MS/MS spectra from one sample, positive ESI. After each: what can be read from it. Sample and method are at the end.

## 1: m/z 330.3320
57.070(75)[C4H9+] 58.065(27)[C3H8N+] 68.047(6) 70.064(51)[C4H8N+] 71.068(9) 71.084(25)[C5H11+] 83.086(5)[C6H11+] 85.102(8)[C6H13+] 88.076(100)[C4H10NO+] 102.090(22)[C5H12NO+] 106.086(13)[C4H12NO2+] 130.116(6) 285.299(8)
[M+H]+ of C20H43NO2; a weak lead is 2-[hexadecyl(2-hydroxyethyl)amino]ethanol, CCCCCCCCCCCCCCCCN(CCO)CCO or something close to it. Confidence 0.54. Retention time: 151 s.
Ranked candidates: 2-[hexadecyl(2-hydroxyethyl)amino]ethanol, CCCCCCCCCCCCCCCCN(CCO)CCO as [M+H]+: 54% | eicosanoate, CCCCCCCCCCCCCCCCCCCC(=O)O as [M+NH4]+: 4% | not listed: 42%

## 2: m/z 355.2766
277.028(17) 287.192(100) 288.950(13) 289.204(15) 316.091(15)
Likely siloxane background ion. A better scan would help confirm this. Confidence 0.93. Retention time: 167 s.

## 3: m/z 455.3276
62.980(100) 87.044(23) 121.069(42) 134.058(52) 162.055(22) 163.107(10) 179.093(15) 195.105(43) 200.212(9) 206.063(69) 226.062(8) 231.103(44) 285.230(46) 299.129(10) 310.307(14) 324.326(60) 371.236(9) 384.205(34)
Ion formula probably C24H48NaO6+. A better scan would help confirm this. Much of the strong signal is not assigned to this ion. Retention time: 171 s.

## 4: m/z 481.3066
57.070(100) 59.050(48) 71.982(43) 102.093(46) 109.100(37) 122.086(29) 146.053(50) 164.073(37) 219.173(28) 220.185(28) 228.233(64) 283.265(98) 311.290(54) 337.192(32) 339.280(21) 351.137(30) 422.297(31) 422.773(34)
Ion formula probably C25H46NaO7+. A better scan would help confirm this. Retention time: 172 s.

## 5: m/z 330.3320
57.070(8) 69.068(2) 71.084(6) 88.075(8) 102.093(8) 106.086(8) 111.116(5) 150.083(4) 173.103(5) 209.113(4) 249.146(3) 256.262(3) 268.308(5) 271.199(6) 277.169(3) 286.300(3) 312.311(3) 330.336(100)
Composition C20H44NO2+; not identified further. A better scan would help confirm this. Retention time: 156 s.

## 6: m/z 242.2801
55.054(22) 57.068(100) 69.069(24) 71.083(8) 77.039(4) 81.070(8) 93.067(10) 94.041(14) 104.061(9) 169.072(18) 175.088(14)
Unknown. Retention time: 158 s.

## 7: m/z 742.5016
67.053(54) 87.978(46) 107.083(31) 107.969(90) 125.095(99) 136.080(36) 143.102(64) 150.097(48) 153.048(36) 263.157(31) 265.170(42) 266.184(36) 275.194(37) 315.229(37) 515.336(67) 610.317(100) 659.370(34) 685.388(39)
Ion formula probably C40H72NO11+. A better scan would help confirm this. Much of the strong signal is not assigned to this ion. Retention time: 166 s.

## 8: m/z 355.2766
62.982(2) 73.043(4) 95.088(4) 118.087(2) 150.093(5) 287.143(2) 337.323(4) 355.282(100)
Likely siloxane background ion. A better scan would help confirm this. Confidence 0.93. Retention time: 167 s.

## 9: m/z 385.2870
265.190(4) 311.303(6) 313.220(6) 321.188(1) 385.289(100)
Ion formula probably C20H42NaO5+. Another ion of the same compound would help confirm this. Retention time: 159 s.

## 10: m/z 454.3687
89.059(21)[C4H9O2+] 100.119(3) 117.088(3) 133.086(11)[C6H13O3+] 194.201(2) 222.136(5) 244.231(4) 283.183(13) 284.182(2) 385.170(5) 393.323(4)[C21H45O6+] 437.347(100)[C23H49O7+] 438.358(22) 439.340(4) 454.371(46)[precursor]
C23H52NO7+; most likely C23H48O7 as [M+NH4]+. No structure assigned. A better scan would help confirm this. Confidence 0.92. Retention time: 150 s.
Ranked candidates for C23H48O7 [M+NH4]+: CCCCCCCCCCCOCCOCCOCCOCCOCCOCCO: 19% | not listed: 81%

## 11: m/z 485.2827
65.040(4) 73.021(5) 109.100(5)[C8H13+] 133.100(100)[C10H13+] 134.102(9) 135.109(6) 171.101(11)[C9H15O3+] 236.063(5) 302.086(5) 339.048(5) 359.198(12) 445.224(12) 471.355(10) 485.285(27)[precursor]
[M+H]+ of C29H40O6; best candidate, uncertain: CCCc1ccc(C2OC(C(O)CO)C3OC(c4ccc(CCC)cc4)OC(CCC)C3O2)cc1. A better scan would help confirm this. Confidence 0.52. Retention time: 161 s.
Ranked candidates for C29H40O6 [M+H]+: CCCc1ccc(C2OC(C(O)CO)C3OC(c4ccc(CCC)cc4)OC(CCC)C3O2)cc1: 52% | not listed: 48%

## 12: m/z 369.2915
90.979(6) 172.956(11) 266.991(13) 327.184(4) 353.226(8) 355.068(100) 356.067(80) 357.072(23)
Likely siloxane background ion. Confidence 0.95. Retention time: 174 s.

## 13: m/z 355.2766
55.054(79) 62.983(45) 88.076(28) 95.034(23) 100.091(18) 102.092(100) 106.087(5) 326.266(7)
Likely siloxane background ion. A better scan would help confirm this. Confidence 0.93. Retention time: 167 s.

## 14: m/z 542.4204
57.069(54)[C4H9+] 71.084(4)[C5H11+] 85.102(27)[C6H13+] 86.105(10) 89.059(100)[C4H9O2+] 90.062(7) 95.083(6) 97.100(6)[C7H13+] 99.116(9)[C7H15+] 116.042(10) 117.091(8)[C6H13O2+] 131.072(4) 133.085(20)[C6H13O3+] 134.090(5) 161.097(4) 177.109(9) 256.113(4) 316.903(7)
[M+NH4]+ of C27H56O9; a weak lead is CCCCCCCCCCCOCCOCCOCCOCCOCCOCCOCCOCCO or something close to it. Confidence 0.57. Retention time: 149 s.
Ranked candidates for C27H56O9 [M+NH4]+: CCCCCCCCCCCOCCOCCOCCOCCOCCOCCOCCOCCO: 57% | not listed: 43%

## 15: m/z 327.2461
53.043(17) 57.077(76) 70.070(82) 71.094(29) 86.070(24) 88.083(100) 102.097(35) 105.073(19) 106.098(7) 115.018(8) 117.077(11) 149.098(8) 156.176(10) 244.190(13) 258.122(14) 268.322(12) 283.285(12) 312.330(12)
Small ions: 156.176 C10H22N+, 106.098 C3H12N3O+. Retention time: 154 s.

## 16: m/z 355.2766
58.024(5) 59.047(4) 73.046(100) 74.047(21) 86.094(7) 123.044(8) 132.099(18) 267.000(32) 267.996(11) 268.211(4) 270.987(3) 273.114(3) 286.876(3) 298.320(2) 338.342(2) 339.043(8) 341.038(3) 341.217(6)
Likely siloxane background ion. Confidence 0.95. Retention time: 164 s.

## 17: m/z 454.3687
55.054(14)[C4H7+] 57.069(31)[C4H9+] 61.032(10) 71.085(15)[C5H11+] 85.100(7)[C6H13+] 87.041(13) 87.106(4) 89.059(100)[C4H9O2+] 99.117(4) 133.089(6) 134.086(2) 155.809(6) 196.125(4) 242.106(7) 270.215(7) 291.288(3) 313.196(5)
[M+NH4]+ of C23H48O7; a weak lead is CCCCCCCCCCCOCCOCCOCCOCCOCCOCCO or something close to it. Confidence 0.50. Retention time: 150 s.
Ranked candidates for C23H48O7 [M+NH4]+: CCCCCCCCCCCOCCOCCOCCOCCOCCOCCO: 50% | not listed: 50%

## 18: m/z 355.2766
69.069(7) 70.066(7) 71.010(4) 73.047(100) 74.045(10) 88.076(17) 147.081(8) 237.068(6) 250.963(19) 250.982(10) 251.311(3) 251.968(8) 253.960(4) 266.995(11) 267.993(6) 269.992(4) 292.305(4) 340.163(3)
Likely siloxane background ion. Confidence 0.95. Retention time: 164 s.

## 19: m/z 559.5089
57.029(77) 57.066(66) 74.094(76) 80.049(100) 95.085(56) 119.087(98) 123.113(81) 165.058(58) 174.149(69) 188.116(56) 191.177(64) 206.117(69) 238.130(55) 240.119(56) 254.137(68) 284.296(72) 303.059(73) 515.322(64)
Ion formula probably C34H68N2NaO2+. Another ion of the same compound would help confirm this. Retention time: 169 s.

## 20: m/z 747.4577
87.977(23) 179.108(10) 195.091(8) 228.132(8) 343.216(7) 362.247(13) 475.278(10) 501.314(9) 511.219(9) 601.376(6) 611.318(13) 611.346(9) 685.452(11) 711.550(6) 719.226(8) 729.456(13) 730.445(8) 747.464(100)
Ion formula probably C40H68NaO11+. A better scan would help confirm this. Retention time: 167 s.

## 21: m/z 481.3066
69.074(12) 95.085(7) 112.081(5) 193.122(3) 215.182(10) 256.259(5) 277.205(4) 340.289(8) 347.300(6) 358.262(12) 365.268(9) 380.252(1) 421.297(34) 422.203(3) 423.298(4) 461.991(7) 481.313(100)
Ion formula probably C25H46NaO7+. A better scan would help confirm this. Retention time: 172 s.

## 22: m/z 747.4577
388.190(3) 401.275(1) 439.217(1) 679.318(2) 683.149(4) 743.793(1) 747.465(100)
Ion formula probably C40H68NaO11+. A better scan would help confirm this. Retention time: 166 s.

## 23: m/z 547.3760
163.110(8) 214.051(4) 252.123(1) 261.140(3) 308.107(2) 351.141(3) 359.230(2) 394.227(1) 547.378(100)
Composition C27H56NaO9+; not identified further. Another ion of the same compound would help confirm this. Retention time: 149 s.

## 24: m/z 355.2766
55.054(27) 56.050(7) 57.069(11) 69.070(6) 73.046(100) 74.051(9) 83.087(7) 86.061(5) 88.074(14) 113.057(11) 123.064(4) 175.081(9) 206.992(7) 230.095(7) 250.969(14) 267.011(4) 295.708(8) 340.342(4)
Likely siloxane background ion. Confidence 0.95. Retention time: 163 s.

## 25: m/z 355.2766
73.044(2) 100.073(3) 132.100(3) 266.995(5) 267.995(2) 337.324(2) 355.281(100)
Likely siloxane background ion. A better scan would help confirm this. Confidence 0.93. Retention time: 164 s.

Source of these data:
Organism: Antarctic bacteria
Instrument: Agilent QTOF
Study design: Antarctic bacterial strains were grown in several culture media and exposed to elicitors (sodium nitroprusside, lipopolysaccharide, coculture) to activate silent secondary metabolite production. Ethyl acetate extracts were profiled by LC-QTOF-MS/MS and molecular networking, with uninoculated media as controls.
Treatment: sodium nitroprusside (SNP)
Project: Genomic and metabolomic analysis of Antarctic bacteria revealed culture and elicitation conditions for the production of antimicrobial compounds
